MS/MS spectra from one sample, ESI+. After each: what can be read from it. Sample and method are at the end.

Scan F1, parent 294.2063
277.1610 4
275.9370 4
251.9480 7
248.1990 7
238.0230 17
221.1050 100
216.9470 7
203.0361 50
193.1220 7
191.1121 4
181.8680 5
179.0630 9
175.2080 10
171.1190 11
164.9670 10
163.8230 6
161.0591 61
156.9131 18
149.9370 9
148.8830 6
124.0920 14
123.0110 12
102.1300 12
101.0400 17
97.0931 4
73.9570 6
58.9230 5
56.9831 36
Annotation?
The ion is C17H28NO3+. RT = 47.8 min

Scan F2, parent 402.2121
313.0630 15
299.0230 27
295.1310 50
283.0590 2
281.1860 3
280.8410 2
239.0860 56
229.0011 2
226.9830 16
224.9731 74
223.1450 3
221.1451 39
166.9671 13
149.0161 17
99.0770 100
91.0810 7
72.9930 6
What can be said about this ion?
Likely siloxane background ion. This scan alone may not settle the call. (p = 0.93). RT = 47.8 min

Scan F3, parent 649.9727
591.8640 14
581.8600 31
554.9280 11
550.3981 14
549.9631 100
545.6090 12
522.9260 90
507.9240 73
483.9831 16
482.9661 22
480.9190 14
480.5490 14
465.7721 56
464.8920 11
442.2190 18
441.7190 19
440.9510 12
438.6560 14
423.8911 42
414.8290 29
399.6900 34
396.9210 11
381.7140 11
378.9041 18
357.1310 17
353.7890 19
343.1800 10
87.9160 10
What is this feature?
Likely inorganic or metal-containing ion. (p = 0.65). RT = 47.8 min

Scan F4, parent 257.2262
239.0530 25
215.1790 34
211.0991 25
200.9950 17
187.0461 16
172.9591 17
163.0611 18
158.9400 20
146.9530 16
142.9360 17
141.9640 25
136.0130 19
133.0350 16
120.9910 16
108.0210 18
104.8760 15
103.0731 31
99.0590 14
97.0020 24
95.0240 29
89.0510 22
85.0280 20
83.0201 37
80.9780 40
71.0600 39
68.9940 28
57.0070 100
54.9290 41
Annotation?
Losses from the precursor: C3H6 to 215.1790. RT = 47.8 min

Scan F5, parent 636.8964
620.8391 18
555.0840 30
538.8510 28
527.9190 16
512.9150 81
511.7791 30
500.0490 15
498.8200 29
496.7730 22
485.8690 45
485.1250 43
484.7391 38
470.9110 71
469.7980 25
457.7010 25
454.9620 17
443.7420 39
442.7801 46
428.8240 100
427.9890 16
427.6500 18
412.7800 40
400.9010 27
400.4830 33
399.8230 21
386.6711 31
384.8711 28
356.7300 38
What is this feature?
Likely inorganic or metal-containing ion. (p = 0.65). RT = 47.8 min

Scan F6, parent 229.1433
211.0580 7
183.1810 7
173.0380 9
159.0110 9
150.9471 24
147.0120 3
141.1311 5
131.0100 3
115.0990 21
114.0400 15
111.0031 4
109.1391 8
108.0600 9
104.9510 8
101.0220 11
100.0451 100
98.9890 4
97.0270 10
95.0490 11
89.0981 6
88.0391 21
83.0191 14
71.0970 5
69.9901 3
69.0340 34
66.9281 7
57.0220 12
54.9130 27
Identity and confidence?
No annotation. RT = 47.8 min

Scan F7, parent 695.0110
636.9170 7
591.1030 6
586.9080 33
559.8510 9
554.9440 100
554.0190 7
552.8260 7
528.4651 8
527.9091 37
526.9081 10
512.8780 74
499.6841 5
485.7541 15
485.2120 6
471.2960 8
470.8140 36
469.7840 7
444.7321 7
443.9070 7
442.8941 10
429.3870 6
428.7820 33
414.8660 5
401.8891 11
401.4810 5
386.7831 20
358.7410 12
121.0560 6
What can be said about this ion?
Likely inorganic or metal-containing ion. (p = 0.65). RT = 47.8 min

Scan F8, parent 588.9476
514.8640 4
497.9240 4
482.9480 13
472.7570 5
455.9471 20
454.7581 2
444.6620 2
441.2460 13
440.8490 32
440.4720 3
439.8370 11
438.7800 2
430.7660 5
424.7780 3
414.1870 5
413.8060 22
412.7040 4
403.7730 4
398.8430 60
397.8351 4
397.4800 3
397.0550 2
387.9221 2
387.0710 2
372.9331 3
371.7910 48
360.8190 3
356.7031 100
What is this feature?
Likely inorganic or metal-containing ion. (p = 0.65). RT = 47.8 min

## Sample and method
Species: Homo sapiens
Acquired on: Orbitrap Eclipse
This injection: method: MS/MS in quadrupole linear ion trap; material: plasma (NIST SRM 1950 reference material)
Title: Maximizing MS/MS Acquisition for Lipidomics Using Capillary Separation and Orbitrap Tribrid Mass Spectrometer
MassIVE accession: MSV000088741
